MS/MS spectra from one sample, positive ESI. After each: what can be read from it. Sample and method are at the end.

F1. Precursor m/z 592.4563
abundant (over 30%) at m/z 161.1371, 175.1465 [C13H19+], 297.2537, 395.3705 [C29H47+].
less abundant (5 to 30%) at m/z 105.0715 [C8H9+], 107.0920, 108.0994, 111.1228, 133.1075, 147.1223, 149.1342 [C11H17+], 159.1205, 189.1716, 203.1756, 215.1741, 229.2047, 257.2263 [C19H29+], 259.2500, 283.2389 [C21H31+], 299.2602, 311.2813, 353.3081.
Result: Likely Stigmasterol glucoside, CCC(C=CC(C)C1CCC2C3CC=C4CC(OC5OC(CO)C(O)C(O)C5O)CCC4(C)C3CCC12C)C(C)C or a close isomer (C35H58O6, [M+NH4]+). Class: Steroids and steroid derivatives. Estimated probability 0.78. Retention 3.2 min. CE 20.
Possible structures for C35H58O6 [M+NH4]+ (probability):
- Stigmasterol glucoside, CCC(C=CC(C)C1CCC2C3CC=C4CC(OC5OC(CO)C(O)C(O)C5O)CCC4(C)C3CCC12C)C(C)C 35%
- Clerosterol glucoside, C=C(C)C(CC)CCC(C)C1CCC2C3CC=C4CC(OC5OC(CO)C(O)C(O)C5O)CCC4(C)C3CCC12C 14%
- CCC(=CCC(C)C1CCC2C3CC=C4CC(OC5OC(CO)C(O)C(O)C5O)CCC4(C)C3CCC12C)C(C)C 5%
- C=C(CCC(C)C1CCC2C3CC=C4CC(OC5OC(CO)C(O)C(O)C5O)CCC4(C)C3CCC12C)C(C)(C)C (in silico) 3%
- not listed 43%

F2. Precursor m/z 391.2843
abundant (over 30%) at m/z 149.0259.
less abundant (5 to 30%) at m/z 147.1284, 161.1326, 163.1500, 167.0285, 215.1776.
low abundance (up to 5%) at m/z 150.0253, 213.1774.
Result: Composition C24H39O4+; not identified further. Much of the strong signal is not assigned to this ion. Retention 3.2 min. CE 20.

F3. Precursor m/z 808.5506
abundant (over 30%) at m/z 335.2545 [C21H35O3+], 335.2683 [C18H40O3P+], 351.2535 [C21H35O4+], 611.4828, 612.4760.
less abundant (5 to 30%) at m/z 109.1052, 122.1090, 135.1149, 135.1237, 139.1055, 149.1393, 159.1210, 241.1949 [C18H25+], 261.2289, 336.2655, 350.2450, 351.2758 [C18H39O6+], 390.7613, 468.6598, 489.3335 [C26H50O6P+], 558.4043, 668.5366 [C39H75NO5P+].
Result: Best ion formula, uncertain: C45H79NO9P+. Class: Glycerophospholipids. This scan alone may not settle the call. Estimated probability 0.79. Retention 3.2 min. CE 20.

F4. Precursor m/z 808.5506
abundant (over 30%) at m/z 335.2608, 351.2520 [C21H35O4+], 611.4719.
less abundant (5 to 30%) at m/z 109.0972, 135.1090, 147.1184 [C11H15+], 149.1308 [C11H17+], 161.1333 [C12H17+], 187.1536, 227.1338, 259.2132, 261.2233 [C18H29O+], 277.2100, 316.2442, 317.2490 [C21H33O2+], 335.2055, 351.2729 [C18H39O6+], 611.4366, 612.4373 [C34H63NO6P+], 612.4803, 613.4941, 669.5054.
Result: Probably PE 40:6;O, C45H78NO9P, as [M+H]+. This scan alone may not settle the call. Estimated probability 0.77. Retention 3.2 min. CE 20.

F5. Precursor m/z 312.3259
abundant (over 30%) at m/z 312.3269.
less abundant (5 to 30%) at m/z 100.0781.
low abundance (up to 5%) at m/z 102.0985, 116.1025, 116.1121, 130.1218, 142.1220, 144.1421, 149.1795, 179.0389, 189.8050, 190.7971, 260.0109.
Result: Best ion formula, uncertain: C20H42NO+. This scan alone may not settle the call. Retention 3.2 min. CE 20.

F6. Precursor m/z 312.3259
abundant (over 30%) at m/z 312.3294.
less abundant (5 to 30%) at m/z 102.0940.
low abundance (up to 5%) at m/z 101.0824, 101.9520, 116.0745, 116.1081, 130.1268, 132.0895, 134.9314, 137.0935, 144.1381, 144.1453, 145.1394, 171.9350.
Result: Best ion formula, uncertain: C20H42NO+. This scan alone may not settle the call. Retention 3.2 min. CE 20.

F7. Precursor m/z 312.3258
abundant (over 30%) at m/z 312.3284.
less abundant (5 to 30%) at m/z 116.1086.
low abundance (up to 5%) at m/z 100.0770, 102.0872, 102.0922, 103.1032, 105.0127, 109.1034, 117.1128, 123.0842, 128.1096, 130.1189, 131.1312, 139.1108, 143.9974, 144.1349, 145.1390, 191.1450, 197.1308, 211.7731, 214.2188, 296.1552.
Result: Best ion formula, uncertain: C20H42NO+. This scan alone may not settle the call. Retention 3.2 min. CE 20.

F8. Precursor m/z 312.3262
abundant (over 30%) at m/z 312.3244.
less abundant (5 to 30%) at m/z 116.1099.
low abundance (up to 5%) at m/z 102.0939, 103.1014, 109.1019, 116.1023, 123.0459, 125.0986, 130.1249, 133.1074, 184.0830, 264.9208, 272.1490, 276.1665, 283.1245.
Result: Best ion formula, uncertain: C20H42NO+. This scan alone may not settle the call. Retention 3.3 min. CE 20.

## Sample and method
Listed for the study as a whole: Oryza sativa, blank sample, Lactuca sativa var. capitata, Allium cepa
MS platform: Waters Xevo G2 Q-Tof
Run details: cultivar: Fresh red; tissue: leaf, stem; growth med: soil (promix and vermiculite)
Dataset: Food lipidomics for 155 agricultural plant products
